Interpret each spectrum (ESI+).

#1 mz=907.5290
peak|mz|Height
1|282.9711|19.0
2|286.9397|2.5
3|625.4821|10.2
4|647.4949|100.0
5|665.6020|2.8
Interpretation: C47H81NaO13P+; most likely C47H81O13P as [M+Na]+. No structure assigned. Likely class: Glycerophospholipids. A better scan would help confirm this. tR 15.7 min.

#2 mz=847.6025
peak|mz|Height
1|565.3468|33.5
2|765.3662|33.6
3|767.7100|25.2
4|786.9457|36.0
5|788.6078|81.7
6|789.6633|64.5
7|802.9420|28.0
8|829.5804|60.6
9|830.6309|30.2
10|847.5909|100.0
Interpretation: Tentative composition C48H83N2O10+. A better scan would help confirm this. Much of the strong signal is not assigned to this ion. tR 15.8 min.

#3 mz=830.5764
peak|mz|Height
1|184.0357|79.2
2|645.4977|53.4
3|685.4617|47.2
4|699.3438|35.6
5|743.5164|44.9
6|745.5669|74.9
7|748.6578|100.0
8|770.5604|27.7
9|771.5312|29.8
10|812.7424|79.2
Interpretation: Tentative composition C48H80NO10+. This ion alone may not settle the call. tR 15.8 min.

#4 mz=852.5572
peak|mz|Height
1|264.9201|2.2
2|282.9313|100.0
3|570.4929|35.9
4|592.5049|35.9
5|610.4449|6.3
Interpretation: Tentative composition C48H79NNaO10+. This ion alone may not settle the call. Much of the strong signal is not assigned to this ion. tR 15.8 min.

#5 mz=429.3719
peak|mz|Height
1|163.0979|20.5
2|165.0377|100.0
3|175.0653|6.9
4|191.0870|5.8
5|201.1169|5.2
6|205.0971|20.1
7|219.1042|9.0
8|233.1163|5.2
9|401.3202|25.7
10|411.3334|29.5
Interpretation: The ion is C29H49O2+. A better scan would help confirm this. Much of the strong signal is not assigned to this ion. tR 15.9 min.

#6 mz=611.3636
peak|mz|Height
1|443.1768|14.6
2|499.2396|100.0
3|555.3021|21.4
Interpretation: Tentative composition C40H52O3P+. Likely class: Benzene and substituted derivatives. tR 15.9 min.
Structure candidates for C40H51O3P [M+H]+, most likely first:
- CC(C)(C)c1ccc(OP(Oc2ccc(-c3ccccc3)cc2)Oc2ccc(C(C)(C)C)cc2C(C)(C)C)c(C(C)(C)C)c1 (in silico) (10%)
- something else (90%)
Annotated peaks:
- 443.1768 C28H28O3P+
- 499.2396 C32H36O3P+
- 555.3021 C36H44O3P+ loss of C4H8

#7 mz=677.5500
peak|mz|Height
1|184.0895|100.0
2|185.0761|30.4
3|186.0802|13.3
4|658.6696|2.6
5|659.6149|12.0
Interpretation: Reads as inorganic or metal-containing ion. A better scan would help confirm this. tR 16.0 min.

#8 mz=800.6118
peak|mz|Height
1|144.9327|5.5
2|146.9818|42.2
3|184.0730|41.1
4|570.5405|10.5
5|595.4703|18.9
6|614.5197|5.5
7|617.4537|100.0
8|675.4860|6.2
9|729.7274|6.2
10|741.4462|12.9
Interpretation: C45H87NO8P+; most likely C45H86NO8P as [M+H]+. No structure assigned. Likely class: Glycerophospholipids. A better scan would help confirm this. tR 16.1 min.
Annotated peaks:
- 184.0730 C5H15NO4P+
- 595.4703 C32H68O7P+
- 617.4537 C34H66O7P+

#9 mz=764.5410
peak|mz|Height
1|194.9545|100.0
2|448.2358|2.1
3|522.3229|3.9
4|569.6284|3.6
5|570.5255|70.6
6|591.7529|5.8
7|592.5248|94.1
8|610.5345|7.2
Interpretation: Tentative composition C40H79NO10P+. A better scan would help confirm this. tR 16.2 min.

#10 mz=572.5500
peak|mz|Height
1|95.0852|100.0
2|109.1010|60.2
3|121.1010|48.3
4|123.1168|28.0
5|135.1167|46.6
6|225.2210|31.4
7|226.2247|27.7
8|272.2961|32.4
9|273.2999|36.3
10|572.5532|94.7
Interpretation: Low-mass fragments fit 135.1167 C10H15+, 123.1168 C9H15+, 121.1010 C9H13+, 109.1010 C8H13+, 95.0852 C7H11+. tR 16.2 min.

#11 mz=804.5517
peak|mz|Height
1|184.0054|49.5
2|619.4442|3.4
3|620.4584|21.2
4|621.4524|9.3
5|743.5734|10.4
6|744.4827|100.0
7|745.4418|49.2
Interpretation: The ion is C46H79NO8P+. A better scan would help confirm this. Much of the strong signal is not assigned to this ion. tR 16.3 min.

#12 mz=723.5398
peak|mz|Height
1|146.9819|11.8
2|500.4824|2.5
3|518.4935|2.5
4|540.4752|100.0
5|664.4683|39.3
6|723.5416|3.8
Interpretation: Tentatively the lipid SM 34:2;O2 (C39H77N2O6P, [M+Na]+). tR 16.3 min.
Annotated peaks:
- 146.9819 C2H5NaO4P+
- 664.4683 C36H68NNaO6P+ loss of C3H9N
- 723.5416 C39H77N2NaO6P+ precursor

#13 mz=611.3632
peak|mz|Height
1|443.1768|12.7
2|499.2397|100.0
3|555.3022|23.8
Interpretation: Tentative composition C40H52O3P+. Likely class: Benzene and substituted derivatives. tR 16.6 min.
Structure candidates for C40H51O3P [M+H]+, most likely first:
- CC(C)(C)c1ccc(OP(Oc2ccc(-c3ccccc3)cc2)Oc2ccc(C(C)(C)C)cc2C(C)(C)C)c(C(C)(C)C)c1 (in silico) (10%)
- something else (90%)
Annotated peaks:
- 443.1768 C28H28O3P+
- 499.2397 C32H36O3P+
- 555.3022 C36H44O3P+ loss of C4H8

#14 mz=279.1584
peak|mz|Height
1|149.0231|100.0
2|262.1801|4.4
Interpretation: C16H23O4+; most likely C16H22O4 as [M+H]+. No structure assigned. Likely class: Benzene and substituted derivatives. tR 16.6 min.
Structure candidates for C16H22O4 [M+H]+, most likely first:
- Diisobutyl phthalate, CC(C)COC(=O)c1ccccc1C(=O)OCC(C)C (29%)
- Dibutyl phthalate, CCCCOC(=O)c1ccccc1C(=O)OCCCC (7%)
- Octyl hydrogen phthalate, CCCCCCCCOC(=O)c1ccccc1C(=O)O (6%)
- something else (58%)
Annotated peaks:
- 149.0231 C8H5O3+

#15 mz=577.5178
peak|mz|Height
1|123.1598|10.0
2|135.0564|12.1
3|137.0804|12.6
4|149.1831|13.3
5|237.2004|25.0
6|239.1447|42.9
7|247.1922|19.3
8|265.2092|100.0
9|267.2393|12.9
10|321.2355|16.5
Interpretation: The ion is C37H69O4+. A better scan would help confirm this. tR 17.0 min.

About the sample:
Organism: Homo sapiens
MS platform: LTQ Velos ETD
Clinical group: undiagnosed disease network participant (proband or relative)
Material: blood plasma
Method: LC-MS/MS lipidomics, positive mode
Study: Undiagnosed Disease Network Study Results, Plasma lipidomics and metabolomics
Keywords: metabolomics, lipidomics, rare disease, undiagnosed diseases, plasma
